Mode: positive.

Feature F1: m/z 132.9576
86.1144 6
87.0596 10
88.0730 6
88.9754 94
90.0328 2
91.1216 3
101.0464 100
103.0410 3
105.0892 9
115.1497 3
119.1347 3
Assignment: Reads as inorganic or metal-containing ion. This scan alone may not settle the call. It comes off at 14.0 min.

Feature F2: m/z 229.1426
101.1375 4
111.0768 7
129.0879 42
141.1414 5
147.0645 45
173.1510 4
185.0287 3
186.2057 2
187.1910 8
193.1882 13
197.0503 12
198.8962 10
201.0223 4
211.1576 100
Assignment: Ion formula probably C12H21O4+. This scan alone may not settle the call. Some main peaks are unassigned, so the spectrum may be mixed. It comes off at 14.0 min.

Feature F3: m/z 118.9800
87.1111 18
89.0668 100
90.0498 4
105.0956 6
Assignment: Reads as inorganic or metal-containing ion. This scan alone may not settle the call. It comes off at 14.0 min.

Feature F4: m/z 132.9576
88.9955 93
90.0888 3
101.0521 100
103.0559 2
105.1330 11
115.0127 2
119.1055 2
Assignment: Reads as inorganic or metal-containing ion. This scan alone may not settle the call. It comes off at 14.0 min.

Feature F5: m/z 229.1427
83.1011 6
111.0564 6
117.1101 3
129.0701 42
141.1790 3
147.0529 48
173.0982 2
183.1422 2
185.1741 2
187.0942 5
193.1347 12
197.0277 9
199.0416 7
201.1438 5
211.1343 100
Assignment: Ion formula probably C12H21O4+. This scan alone may not settle the call. It comes off at 14.0 min.
Assigned peaks: 211.1343 C12H19O3+ (H2O lost); 129.0701 C10H9+ (C2H12O4 lost)

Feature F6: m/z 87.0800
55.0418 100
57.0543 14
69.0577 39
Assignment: The ion is C5H11O+. This scan alone may not settle the call. Some main peaks are unassigned, so the spectrum may be mixed. It comes off at 14.0 min.

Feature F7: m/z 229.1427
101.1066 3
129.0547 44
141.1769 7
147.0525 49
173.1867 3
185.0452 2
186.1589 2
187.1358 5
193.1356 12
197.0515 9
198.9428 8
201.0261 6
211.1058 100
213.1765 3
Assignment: Ion formula probably C12H21O4+. This scan alone may not settle the call. Some main peaks are unassigned, so the spectrum may be mixed. It comes off at 14.0 min.

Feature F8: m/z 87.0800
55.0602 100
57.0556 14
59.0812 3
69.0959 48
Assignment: The ion is C5H11O+. This scan alone may not settle the call. Some main peaks are unassigned, so the spectrum may be mixed. It comes off at 14.1 min.

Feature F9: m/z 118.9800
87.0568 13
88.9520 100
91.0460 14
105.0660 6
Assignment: Reads as inorganic or metal-containing ion. This scan alone may not settle the call. It comes off at 14.1 min.

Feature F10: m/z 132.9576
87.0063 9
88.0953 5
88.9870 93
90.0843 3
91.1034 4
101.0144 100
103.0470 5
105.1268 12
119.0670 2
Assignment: Reads as inorganic or metal-containing ion. This scan alone may not settle the call. It comes off at 14.1 min.

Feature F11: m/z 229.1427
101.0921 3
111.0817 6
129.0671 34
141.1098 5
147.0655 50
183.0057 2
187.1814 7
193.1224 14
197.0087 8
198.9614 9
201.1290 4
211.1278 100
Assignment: Ion formula probably C12H21O4+. This scan alone may not settle the call. Some main peaks are unassigned, so the spectrum may be mixed. It comes off at 14.1 min.

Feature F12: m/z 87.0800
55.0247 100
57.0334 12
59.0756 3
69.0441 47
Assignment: Ion formula probably C5H11O+. This scan alone may not settle the call. Some main peaks are unassigned, so the spectrum may be mixed. It comes off at 14.1 min.

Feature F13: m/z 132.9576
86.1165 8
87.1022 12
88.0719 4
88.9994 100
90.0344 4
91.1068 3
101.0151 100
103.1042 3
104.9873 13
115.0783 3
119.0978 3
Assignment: Reads as inorganic or metal-containing ion. This scan alone may not settle the call. It comes off at 14.1 min.

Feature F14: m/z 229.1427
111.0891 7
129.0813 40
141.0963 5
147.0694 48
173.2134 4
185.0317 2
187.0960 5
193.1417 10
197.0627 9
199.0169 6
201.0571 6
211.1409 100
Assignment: Ion formula probably C12H21O4+. This scan alone may not settle the call. Some main peaks are unassigned, so the spectrum may be mixed. It comes off at 14.1 min.

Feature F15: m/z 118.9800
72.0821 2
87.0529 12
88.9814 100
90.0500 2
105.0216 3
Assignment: Reads as inorganic or metal-containing ion. This scan alone may not settle the call. It comes off at 14.1 min.

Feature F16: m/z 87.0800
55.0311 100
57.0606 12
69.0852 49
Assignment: Ion formula probably C5H11O+. Some main peaks are unassigned, so the spectrum may be mixed. It comes off at 14.1 min.

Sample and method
Source: Homo sapiens
MS platform: LTQ Orbitrap Velos (Thermo Scientific)
Run details: material: maternal plasma
Title: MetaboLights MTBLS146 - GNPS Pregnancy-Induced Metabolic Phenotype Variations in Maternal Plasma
Tags: Homo sapiens
